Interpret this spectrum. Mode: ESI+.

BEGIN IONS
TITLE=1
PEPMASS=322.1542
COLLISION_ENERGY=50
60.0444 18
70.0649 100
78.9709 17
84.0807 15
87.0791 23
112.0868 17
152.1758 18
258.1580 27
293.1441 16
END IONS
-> Likely formula C11H23N5O4S ([M+H]+, ion C11H24N5O4S+). A better scan would help confirm this. (p = 0.83). RT = 14.0 min.
Peaks:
- 112.0868 = C5H10N3+
- 84.0807 = C5H10N+
- 70.0649 = C4H8N+
- 60.0444 = C2H6NO+

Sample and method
Species: Escherichia coli
MS platform: Thermo Orbitrap Exploris 240
This injection: time: 4 h; dose: 4x MIC; strain: clinical isolate; material: culture supernatant
Study: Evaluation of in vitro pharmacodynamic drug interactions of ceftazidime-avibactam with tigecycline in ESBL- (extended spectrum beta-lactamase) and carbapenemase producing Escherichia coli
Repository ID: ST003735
